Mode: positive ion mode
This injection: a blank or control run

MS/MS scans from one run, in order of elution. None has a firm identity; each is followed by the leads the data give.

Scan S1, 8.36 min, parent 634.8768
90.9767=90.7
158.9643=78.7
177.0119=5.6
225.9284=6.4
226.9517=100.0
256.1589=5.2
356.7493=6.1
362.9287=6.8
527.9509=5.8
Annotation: Reads as inorganic or metal-containing ion. (p = 0.80)

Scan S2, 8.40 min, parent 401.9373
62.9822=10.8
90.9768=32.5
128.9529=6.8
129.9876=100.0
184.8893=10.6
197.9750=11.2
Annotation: Reads as inorganic or metal-containing ion. (p = 0.80)

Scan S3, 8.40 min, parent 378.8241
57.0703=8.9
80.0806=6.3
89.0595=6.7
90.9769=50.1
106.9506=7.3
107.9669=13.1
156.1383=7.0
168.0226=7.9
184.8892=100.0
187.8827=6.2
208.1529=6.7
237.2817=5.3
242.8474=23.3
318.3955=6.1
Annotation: Reads as inorganic or metal-containing ion. (p = 0.80)

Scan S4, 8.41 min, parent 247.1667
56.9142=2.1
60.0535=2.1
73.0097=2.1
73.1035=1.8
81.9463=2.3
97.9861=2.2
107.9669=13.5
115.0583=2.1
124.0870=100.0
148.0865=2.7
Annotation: Tentative composition C12H19N6+. This scan alone may not settle the call. (p = 0.87).
Fragment ions: m/z 124.0870 C6H10N3+ (C6H9N3 lost)

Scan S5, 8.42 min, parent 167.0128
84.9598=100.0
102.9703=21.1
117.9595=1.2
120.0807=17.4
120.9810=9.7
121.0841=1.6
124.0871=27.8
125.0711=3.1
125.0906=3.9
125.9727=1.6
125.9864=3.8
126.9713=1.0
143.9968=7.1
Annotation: Reads as calcium adduct ion (CaC5H7N2O2+). (p = 0.86)

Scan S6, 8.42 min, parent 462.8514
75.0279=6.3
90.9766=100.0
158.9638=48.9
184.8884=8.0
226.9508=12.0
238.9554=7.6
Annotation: Reads as salt cluster ion (C4H8O10Cl2Na6K+). (p = 0.87)

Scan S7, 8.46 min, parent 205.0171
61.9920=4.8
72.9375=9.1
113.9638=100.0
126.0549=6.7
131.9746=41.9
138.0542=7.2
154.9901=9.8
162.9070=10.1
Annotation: Reads as inorganic or metal-containing ion. (p = 0.80)

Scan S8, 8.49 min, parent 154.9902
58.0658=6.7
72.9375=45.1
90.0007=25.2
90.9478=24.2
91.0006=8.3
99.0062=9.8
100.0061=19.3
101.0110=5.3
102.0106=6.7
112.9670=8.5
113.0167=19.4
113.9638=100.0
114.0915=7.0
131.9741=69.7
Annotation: Reads as iron adduct ion (FeC4H7N2O+). (p = 0.91)

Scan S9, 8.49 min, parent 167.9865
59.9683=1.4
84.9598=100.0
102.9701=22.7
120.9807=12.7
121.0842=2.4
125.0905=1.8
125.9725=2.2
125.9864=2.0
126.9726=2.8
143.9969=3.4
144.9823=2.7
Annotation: Reads as inorganic or metal-containing ion. (p = 0.80)

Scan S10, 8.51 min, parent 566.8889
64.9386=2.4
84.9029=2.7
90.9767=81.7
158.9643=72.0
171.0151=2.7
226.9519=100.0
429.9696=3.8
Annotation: Reads as inorganic or metal-containing ion. (p = 0.80)

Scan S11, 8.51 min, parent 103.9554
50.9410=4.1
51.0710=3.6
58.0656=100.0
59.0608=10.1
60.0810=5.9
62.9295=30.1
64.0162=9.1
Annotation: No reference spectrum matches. No confident formula.

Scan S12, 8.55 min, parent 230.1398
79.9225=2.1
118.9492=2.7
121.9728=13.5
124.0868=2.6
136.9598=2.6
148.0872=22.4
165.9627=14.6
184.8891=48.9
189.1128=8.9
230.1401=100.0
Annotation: Tentative composition C12H16N5+. This ion alone may not settle the call.

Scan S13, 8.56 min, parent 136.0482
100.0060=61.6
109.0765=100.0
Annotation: Tentative composition C4H7N3NaO+. This ion alone may not settle the call.

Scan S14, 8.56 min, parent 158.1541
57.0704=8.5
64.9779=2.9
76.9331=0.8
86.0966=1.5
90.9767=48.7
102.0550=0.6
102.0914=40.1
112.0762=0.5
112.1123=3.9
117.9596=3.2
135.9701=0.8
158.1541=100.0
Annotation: Ion C9H20NO+, likely [M+H]+ of C9H19NO; structure open.

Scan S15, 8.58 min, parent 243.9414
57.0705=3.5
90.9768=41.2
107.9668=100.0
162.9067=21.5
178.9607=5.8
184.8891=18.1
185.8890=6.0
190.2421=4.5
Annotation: Reads as inorganic or metal-containing ion. (p = 0.80)
